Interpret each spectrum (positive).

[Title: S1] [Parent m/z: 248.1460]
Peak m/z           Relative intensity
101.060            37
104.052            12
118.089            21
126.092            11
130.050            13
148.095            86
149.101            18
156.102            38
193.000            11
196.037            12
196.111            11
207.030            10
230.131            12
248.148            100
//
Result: Fragments with one fitting formula: 148.095 C6H14NO3+. Formula: undetermined. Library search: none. Elutes at 35 s.

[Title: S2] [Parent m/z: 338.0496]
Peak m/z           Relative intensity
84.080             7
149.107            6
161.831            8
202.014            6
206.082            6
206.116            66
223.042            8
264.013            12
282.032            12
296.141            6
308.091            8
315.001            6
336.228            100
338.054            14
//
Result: Fragments with one fitting formula: 84.080 C5H10N+. Formula: undetermined. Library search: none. Elutes at 97 s.

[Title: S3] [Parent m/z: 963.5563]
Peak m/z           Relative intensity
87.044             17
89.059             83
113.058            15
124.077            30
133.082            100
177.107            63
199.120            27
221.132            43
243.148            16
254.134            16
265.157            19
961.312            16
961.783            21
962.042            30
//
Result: Fragments with one fitting formula: 89.059 C4H9O2+, 87.044 C4H7O2+. Often a marker: 89.059 (polyethylene glycol unit); isomers are possible. Formula: undetermined. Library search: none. Elutes at 261 s.

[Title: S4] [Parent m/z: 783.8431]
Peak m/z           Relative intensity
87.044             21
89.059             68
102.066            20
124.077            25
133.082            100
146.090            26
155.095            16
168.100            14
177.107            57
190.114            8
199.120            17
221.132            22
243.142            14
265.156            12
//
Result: Fragments with one fitting formula: 89.059 C4H9O2+, 87.044 C4H7O2+. Often a marker: 89.059 (polyethylene glycol unit); isomers are possible. Formula: undetermined. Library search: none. Elutes at 262 s.

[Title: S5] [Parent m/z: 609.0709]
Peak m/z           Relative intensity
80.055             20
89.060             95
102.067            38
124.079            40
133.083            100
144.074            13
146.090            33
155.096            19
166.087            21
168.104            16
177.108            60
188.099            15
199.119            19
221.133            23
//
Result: Fragments with one fitting formula: 89.060 C4H9O2+. Often a marker: 89.060 (polyethylene glycol unit); isomers are possible. Formula: undetermined. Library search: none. Elutes at 264 s.

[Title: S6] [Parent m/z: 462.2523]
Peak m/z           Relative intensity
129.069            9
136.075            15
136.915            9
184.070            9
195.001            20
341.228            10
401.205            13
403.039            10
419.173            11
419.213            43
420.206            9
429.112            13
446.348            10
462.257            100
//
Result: Neutral losses: C3H6 to 420.206. Formula: undetermined. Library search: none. Elutes at 333 s.

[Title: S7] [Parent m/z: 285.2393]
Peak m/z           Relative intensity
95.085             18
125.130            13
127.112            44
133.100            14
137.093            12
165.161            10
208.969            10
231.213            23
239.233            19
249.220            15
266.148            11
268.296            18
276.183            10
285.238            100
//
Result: Neutral losses: CH2O2 to 239.233. Formula: undetermined. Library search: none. Elutes at 370 s.

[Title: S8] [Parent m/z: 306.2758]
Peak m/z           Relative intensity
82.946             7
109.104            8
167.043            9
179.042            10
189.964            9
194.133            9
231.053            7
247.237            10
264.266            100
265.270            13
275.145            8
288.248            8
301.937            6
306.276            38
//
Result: Neutral losses: C2H2O to 264.266. Formula: undetermined. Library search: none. Elutes at 374 s.

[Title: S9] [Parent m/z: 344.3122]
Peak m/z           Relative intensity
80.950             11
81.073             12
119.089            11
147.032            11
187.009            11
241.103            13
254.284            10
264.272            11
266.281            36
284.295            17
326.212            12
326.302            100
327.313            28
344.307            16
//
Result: Neutral losses: H2O to 326.302. Formula: undetermined. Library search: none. Elutes at 386 s.

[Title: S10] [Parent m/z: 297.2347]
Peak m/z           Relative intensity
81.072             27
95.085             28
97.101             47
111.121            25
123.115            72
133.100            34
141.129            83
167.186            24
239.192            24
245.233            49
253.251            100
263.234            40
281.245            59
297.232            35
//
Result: Fragments with one fitting formula: 97.101 C7H13+, 95.085 C7H11+. Formula: undetermined. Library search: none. Elutes at 392 s.

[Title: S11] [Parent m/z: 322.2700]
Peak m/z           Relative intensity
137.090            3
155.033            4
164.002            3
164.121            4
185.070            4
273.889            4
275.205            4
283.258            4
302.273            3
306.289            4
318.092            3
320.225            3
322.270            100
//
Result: Composition C18H37NNaO2+; not identified further. This ion alone may not settle the call. Elutes at 397 s.

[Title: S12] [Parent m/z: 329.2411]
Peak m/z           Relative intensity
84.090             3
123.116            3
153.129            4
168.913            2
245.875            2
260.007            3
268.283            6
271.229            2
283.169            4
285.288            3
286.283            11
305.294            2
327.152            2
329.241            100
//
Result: Fragments with one fitting formula: 123.116 C9H15+. Formula: undetermined. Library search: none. Elutes at 482 s.

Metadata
Organism or sample type: Homo sapiens
MS platform: impact
Study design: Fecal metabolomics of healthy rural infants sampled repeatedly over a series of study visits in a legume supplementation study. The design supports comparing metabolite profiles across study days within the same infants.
Sample metadata: material: feces; extract: ethanol-water (9:1); time: day 18; clinical group: healthy; method: C18 reverse phase, ESI positive, Maxis Impact HD
Study: Malawi Legume Study
Keywords: Stool, metabolomics
